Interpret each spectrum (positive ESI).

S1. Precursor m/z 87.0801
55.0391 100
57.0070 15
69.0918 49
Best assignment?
Best ion formula, uncertain: C5H11O+. Some main peaks are unassigned, so the spectrum may be mixed. Retention 832 s.

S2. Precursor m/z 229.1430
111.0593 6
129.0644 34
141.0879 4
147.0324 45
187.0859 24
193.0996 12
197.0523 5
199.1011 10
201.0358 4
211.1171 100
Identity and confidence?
Best ion formula, uncertain: C12H21O4+. A better scan would help confirm this. Some main peaks are unassigned, so the spectrum may be mixed. Retention 833 s.

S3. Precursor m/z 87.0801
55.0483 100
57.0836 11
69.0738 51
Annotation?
Best ion formula, uncertain: C5H11O+. Some main peaks are unassigned, so the spectrum may be mixed. Retention 833 s.

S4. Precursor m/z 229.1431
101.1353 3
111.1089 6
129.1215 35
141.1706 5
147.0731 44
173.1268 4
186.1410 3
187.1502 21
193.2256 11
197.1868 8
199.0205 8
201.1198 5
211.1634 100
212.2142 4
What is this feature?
Best ion formula, uncertain: C12H21O4+. A better scan would help confirm this. Some main peaks are unassigned, so the spectrum may be mixed. Retention 833 s.

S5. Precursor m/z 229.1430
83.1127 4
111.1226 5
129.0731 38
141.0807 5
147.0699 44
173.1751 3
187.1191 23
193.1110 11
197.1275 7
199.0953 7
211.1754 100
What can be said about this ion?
Composition C12H21O4+; not identified further. A better scan would help confirm this. Some main peaks are unassigned, so the spectrum may be mixed. Retention 834 s.

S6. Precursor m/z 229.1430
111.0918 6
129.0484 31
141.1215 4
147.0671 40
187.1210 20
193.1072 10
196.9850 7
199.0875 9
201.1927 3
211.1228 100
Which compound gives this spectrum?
Composition C12H21O4+; not identified further. A better scan would help confirm this. Some main peaks are unassigned, so the spectrum may be mixed. Retention 835 s.

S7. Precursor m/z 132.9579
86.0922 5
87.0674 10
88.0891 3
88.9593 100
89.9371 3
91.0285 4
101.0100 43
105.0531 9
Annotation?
Reads as inorganic or metal-containing ion. A better scan would help confirm this. Retention 836 s.

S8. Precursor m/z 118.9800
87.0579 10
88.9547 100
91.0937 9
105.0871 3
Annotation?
Reads as inorganic or metal-containing ion. A better scan would help confirm this. Retention 836 s.

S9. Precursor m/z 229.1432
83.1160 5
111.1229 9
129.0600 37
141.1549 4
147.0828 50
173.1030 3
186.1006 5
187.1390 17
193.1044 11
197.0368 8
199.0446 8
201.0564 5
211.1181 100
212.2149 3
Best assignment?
Best ion formula, uncertain: C12H21O4+. A better scan would help confirm this. Some main peaks are unassigned, so the spectrum may be mixed. Retention 836 s.

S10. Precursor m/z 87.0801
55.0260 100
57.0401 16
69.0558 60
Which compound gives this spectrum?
Best ion formula, uncertain: C5H11O+. Some main peaks are unassigned, so the spectrum may be mixed. Retention 837 s.

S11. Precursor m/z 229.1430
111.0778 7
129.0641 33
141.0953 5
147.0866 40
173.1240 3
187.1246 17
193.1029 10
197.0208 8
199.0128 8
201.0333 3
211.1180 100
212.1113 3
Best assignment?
Best ion formula, uncertain: C12H21O4+. A better scan would help confirm this. Some main peaks are unassigned, so the spectrum may be mixed. Retention 837 s.

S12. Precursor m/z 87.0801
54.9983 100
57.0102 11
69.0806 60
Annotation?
Best ion formula, uncertain: C5H11O+. A better scan would help confirm this. Some main peaks are unassigned, so the spectrum may be mixed. Retention 838 s.

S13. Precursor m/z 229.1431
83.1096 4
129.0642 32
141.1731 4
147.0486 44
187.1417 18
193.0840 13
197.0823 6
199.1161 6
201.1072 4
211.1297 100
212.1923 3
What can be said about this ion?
Best ion formula, uncertain: C12H21O4+. A better scan would help confirm this. Some main peaks are unassigned, so the spectrum may be mixed. Retention 838 s.

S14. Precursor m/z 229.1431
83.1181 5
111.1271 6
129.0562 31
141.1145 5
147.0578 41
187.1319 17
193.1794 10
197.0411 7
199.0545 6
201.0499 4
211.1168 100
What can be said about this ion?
Losses from the precursor: C2H2O to 187.1319. Composition C12H21O4+; not identified further. A better scan would help confirm this. Some main peaks are unassigned, so the spectrum may be mixed. Retention 839 s.

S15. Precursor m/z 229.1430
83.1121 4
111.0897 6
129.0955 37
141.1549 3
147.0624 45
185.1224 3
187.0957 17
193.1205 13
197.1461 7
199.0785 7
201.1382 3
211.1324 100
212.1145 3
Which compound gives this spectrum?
Losses from the precursor: H2O to 211.1324, 2 H2O to 193.1205, C3H6 to 187.0957. Best ion formula, uncertain: C12H21O4+. A better scan would help confirm this. Retention 840 s.

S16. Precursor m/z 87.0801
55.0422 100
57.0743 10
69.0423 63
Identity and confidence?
Best ion formula, uncertain: C5H11O+. A better scan would help confirm this. Some main peaks are unassigned, so the spectrum may be mixed. Retention 841 s.

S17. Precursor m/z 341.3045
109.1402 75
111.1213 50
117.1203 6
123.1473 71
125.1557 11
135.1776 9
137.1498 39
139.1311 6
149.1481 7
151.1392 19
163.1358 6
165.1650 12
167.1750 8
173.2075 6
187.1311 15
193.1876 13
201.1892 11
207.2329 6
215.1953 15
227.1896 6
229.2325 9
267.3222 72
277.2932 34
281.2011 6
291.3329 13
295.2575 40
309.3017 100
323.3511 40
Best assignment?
Best ion formula, uncertain: C21H41O3+. A better scan would help confirm this. Some main peaks are unassigned, so the spectrum may be mixed. Retention 841 s.

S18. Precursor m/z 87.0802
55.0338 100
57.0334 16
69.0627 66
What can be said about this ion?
Best ion formula, uncertain: C5H11O+. Some main peaks are unassigned, so the spectrum may be mixed. Retention 842 s.

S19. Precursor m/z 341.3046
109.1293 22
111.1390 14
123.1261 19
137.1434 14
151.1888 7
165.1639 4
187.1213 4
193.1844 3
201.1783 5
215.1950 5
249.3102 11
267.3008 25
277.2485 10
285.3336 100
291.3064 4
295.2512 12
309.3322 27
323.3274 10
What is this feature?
Best ion formula, uncertain: C21H41O3+. A better scan would help confirm this. Some main peaks are unassigned, so the spectrum may be mixed. Retention 842 s.

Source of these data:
Sample origin: Homo sapiens
MS platform: LTQ Orbitrap Velos (Thermo Scientific)
Material: maternal plasma
Study: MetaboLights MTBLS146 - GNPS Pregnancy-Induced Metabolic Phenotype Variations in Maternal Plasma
Tags: Homo sapiens
Accession: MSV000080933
